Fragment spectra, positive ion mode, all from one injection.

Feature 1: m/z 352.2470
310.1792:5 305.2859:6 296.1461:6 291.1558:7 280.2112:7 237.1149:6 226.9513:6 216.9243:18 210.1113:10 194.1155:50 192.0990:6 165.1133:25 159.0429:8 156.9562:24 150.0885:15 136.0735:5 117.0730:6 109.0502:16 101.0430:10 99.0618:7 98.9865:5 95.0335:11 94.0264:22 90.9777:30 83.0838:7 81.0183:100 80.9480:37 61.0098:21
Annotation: Best ion formula, uncertain: C18H35NNaO4+. Retention 20.4 min.
Peak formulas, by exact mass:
210.1113 C9H17NNaO3+ (C9H18O lost)
194.1155 C9H17NNaO2+ (C9H18O2 lost)
192.0990 C9H15NNaO2+ (C9H20O2 lost)
165.1133 C7H17O4+ (C11H18NNa lost)
150.0885 C7H13NNaO+
136.0735 C6H11NNaO+
109.0502 C3H9O4+
95.0335 C2H7O4+
94.0264 C3H5NNaO+
81.0183 CH5O4+
Candidates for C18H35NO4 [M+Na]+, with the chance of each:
CCCCCCCCC1OOC(CCCCCCCC(N)=O)O1 (in silico) (14%)
something else (86%)

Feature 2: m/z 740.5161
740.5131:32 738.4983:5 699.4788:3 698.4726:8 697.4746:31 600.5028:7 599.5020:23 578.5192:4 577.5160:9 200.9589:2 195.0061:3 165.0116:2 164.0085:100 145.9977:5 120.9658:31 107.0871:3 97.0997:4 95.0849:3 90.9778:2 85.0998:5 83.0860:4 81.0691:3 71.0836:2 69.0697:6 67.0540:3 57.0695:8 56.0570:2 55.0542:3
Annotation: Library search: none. Formula: undetermined. Fragments with one fitting formula: 69.0697 C5H9+, 57.0695 C4H9+. Retention 20.4 min.

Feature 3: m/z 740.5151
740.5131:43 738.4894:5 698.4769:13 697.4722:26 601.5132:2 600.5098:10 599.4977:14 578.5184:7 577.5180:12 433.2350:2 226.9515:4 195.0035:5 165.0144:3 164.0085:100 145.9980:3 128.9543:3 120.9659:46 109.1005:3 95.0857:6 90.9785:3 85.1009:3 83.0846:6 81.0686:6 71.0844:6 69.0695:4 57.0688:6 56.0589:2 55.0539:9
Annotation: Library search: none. Formula: undetermined. Losses from the precursor: C2H8NO4P to 599.4977. Fragments with one fitting formula: 95.0857 C7H11+, 55.0539 C4H7+. Retention 20.5 min.

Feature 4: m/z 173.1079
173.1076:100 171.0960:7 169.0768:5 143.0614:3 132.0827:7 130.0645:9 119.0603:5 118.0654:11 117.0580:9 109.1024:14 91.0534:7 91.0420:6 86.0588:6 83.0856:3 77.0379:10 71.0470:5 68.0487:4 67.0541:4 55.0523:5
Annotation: Best ion formula, uncertain: C11H13N2+. A better scan would help confirm this. Retention 20.5 min.
Peak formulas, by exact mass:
173.1076 C11H13N2+ precursor
143.0614 C9H7N2+ (C2H6 lost)
130.0645 C9H8N+ (C2H5N lost)
119.0603 C7H7N2+ (C4H6 lost)
118.0654 C8H8N+ (C3H5N lost)
117.0580 C8H7N+•
91.0534 C7H7+ (C4H6N2 lost)
91.0420 C6H5N+•
77.0379 C6H5+ (C5H8N2 lost)
68.0487 C4H6N+ (C7H7N lost)
67.0541 C5H7+ (C6H6N2 lost)

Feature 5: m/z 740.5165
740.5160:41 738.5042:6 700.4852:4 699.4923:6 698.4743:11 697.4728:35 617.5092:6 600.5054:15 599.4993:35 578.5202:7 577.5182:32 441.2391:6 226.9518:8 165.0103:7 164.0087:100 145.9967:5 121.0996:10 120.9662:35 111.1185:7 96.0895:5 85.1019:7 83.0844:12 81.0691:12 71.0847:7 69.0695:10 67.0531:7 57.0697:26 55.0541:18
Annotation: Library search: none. Formula: undetermined. Losses from the precursor: C2H8NO4P to 599.4993. Fragments with one fitting formula: 69.0695 C5H9+, 57.0697 C4H9+, 55.0541 C4H7+. Retention 20.5 min.

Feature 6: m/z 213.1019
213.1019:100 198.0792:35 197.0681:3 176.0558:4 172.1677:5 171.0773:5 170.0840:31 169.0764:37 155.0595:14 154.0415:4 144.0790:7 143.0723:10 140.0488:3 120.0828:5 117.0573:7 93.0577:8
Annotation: Likely Harmine, COc1ccc2c(c1)[nH]c1c(C)nccc12 (C13H12N2O, [M+H]+). Likely class: Harmala alkaloids. Retention 20.5 min.
Peak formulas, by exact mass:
213.1019 C13H13N2O+ precursor
198.0792 C12H10N2O+•
170.0840 C11H10N2+•
169.0764 C11H9N2+ (C2H4O lost)
143.0723 C10H9N+•
140.0488 C10H6N+ (C3H7NO lost)
117.0573 C8H7N+•
93.0577 C6H7N+•
Candidates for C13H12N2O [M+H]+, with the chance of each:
Harmine, COc1ccc2c(c1)[nH]c1c(C)nccc12 (84%)
something else (16%)

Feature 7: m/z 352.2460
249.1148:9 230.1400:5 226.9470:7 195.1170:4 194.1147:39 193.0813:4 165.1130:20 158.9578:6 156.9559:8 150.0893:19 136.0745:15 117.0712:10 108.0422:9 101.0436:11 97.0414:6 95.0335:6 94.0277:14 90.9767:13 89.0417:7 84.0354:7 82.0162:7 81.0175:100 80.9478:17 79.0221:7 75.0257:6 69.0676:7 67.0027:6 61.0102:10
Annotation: Likely formula C18H35NO4 ([M+Na]+, ion C18H35NNaO4+). A better scan would help confirm this. Retention 20.5 min.
Peak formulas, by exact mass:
194.1147 C9H17NNaO2+ (C9H18O2 lost)
165.1130 C7H17O4+ (C11H18NNa lost)
150.0893 C7H13NNaO+
108.0422 C4H7NNaO+
81.0175 CH5O4+
67.0027 H3O4+
Candidates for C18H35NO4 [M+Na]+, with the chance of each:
CCCCCCCCC1OOC(CCCCCCCC(N)=O)O1 (in silico) (11%)
something else (89%)

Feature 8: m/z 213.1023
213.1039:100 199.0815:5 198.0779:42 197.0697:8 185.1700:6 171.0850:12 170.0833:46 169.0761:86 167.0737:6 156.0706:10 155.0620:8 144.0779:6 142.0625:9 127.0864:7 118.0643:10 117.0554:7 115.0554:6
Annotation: [M+H]+ of C13H12N2O; a weak lead is Harmine, COc1ccc2c(c1)[nH]c1c(C)nccc12 or something close to it. A better scan would help confirm this. Retention 20.5 min.
Peak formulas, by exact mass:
213.1039 C13H13N2O+ precursor
170.0833 C11H10N2+•
169.0761 C11H9N2+ (C2H4O lost)
118.0643 C8H8N+ (C5H5NO lost)
Candidates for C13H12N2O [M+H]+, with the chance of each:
Harmine, COc1ccc2c(c1)[nH]c1c(C)nccc12 (39%)
6-Methoxyharman, COc1ccc2[nH]c3c(C)nccc3c2c1 (10%)
7-methoxy-1-methyl-2H-pyrido[3,4-b]indole, COc1ccc2c3cc[nH]c(C)c-3nc2c1 (5%)
something else (46%)

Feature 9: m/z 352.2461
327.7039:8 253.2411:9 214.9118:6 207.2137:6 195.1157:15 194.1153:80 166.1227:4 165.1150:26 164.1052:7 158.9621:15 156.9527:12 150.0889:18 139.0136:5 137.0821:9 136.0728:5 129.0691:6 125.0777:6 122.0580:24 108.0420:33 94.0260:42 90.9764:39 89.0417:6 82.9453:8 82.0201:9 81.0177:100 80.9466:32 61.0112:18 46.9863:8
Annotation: Likely formula C18H35NO4 ([M+Na]+, ion C18H35NNaO4+). Retention 20.5 min.
Peak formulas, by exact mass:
194.1153 C9H17NNaO2+ (C9H18O2 lost)
166.1227 C10H16NO+ (C8H19NaO3 lost)
165.1150 C10H15NO+•
164.1052 C8H15NNaO+ (C10H20O3 lost)
150.0889 C7H13NNaO+
136.0728 C6H11NNaO+
129.0691 C10H9+
122.0580 C5H9NNaO+
108.0420 C4H7NNaO+
94.0260 C3H5NNaO+
81.0177 CH5O4+
Candidates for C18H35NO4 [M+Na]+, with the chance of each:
CCCCCCCCC1OOC(CCCCCCCC(N)=O)O1 (in silico) (19%)
something else (81%)

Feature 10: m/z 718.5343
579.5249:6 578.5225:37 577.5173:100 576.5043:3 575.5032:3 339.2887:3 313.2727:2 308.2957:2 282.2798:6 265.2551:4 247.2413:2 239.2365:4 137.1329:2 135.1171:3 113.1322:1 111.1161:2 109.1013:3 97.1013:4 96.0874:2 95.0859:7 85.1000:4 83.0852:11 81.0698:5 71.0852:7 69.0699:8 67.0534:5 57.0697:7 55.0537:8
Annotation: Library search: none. Formula: undetermined. Losses from the precursor: C2H8NO4P to 577.5173. Fragments with one fitting formula: 95.0859 C7H11+, 83.0852 C6H11+, 81.0698 C6H9+, 71.0852 C5H11+, 69.0699 C5H9+, 57.0697 C4H9+, 55.0537 C4H7+. Retention 20.5 min.

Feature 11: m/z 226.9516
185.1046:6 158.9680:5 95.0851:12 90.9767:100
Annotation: Likely inorganic or metal-containing ion. Retention 20.5 min.

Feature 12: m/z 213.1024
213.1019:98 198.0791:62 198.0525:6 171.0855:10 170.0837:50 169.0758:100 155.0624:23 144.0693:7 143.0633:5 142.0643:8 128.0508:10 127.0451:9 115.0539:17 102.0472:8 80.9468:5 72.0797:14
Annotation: Likely Harmine, COc1ccc2c(c1)[nH]c1c(C)nccc12 (C13H12N2O, [M+H]+). Likely class: Harmala alkaloids. Retention 20.5 min.
Peak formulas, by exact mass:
213.1019 C13H13N2O+ precursor
198.0791 C12H10N2O+•
170.0837 C11H10N2+•
169.0758 C11H9N2+ (C2H4O lost)
115.0539 C9H7+ (C4H6N2O lost)
Candidates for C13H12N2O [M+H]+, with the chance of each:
Harmine, COc1ccc2c(c1)[nH]c1c(C)nccc12 (85%)
something else (15%)

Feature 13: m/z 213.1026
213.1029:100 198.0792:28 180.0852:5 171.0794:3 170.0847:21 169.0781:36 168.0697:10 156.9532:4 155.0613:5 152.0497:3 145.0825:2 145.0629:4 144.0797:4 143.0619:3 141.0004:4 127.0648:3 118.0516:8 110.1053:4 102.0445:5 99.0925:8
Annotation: Composition C13H13N2O+; not identified further. A better scan would help confirm this. Retention 20.5 min.

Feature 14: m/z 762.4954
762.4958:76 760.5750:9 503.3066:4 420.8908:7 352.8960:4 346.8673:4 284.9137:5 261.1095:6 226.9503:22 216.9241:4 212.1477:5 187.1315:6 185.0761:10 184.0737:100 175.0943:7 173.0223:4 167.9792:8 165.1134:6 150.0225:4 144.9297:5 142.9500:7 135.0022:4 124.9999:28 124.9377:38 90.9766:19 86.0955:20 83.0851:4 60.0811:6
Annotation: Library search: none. Formula: undetermined. Fragments with one fitting formula: 165.1134 C8H13N4+, 60.0811 C3H10N+. Retention 20.5 min.

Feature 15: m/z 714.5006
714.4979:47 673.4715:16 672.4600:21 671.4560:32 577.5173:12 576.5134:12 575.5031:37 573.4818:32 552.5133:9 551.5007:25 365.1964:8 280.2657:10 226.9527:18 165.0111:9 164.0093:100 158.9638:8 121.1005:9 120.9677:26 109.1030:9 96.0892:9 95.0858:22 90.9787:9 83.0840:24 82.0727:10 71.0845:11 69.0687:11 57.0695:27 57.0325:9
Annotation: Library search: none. Formula: undetermined. Losses from the precursor: C2H8NO4P to 573.4818. Fragments with one fitting formula: 95.0858 C7H11+, 57.0695 C4H9+. Retention 20.5 min.

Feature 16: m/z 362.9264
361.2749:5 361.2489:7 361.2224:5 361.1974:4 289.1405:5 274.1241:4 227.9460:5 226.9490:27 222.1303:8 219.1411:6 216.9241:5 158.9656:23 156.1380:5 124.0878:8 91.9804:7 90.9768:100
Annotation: Likely inorganic or metal-containing ion. Retention 20.5 min.

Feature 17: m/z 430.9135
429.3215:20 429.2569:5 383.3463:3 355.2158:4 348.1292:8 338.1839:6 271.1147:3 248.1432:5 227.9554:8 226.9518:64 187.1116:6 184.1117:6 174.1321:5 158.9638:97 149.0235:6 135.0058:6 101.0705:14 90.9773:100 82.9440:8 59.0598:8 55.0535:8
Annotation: Probably not a sample metabolite as such: salt cluster ion, C6H6O12Na7+. Retention 20.5 min.

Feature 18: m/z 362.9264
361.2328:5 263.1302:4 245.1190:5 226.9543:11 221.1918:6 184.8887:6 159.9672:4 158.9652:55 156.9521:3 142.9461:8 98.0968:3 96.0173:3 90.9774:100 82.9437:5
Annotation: Probably not a sample metabolite as such: salt cluster ion, C5H5O10Na6+. Retention 20.5 min.

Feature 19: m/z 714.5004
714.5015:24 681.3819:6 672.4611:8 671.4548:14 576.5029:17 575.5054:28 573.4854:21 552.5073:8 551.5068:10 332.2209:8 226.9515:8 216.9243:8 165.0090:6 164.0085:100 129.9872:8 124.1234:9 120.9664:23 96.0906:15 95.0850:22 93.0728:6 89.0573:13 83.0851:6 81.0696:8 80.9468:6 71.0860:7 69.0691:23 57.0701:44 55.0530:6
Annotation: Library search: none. Formula: undetermined. Fragments with one fitting formula: 95.0850 C7H11+, 83.0851 C6H11+, 81.0696 C6H9+, 71.0860 C5H11+, 57.0701 C4H9+. Retention 20.5 min.

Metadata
Organism or sample type: Pseudomonas aeruginosa
Mass spectrometer: timsTOF Pro
Medium: LB medium
Strain: isolate CH2706
Method: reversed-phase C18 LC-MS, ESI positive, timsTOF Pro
Extract: methanol
Time: grown to OD600 about 2
Material: bacterial cell pellet
Project: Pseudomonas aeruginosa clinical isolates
Tags: Pseudomonas aeruginosa
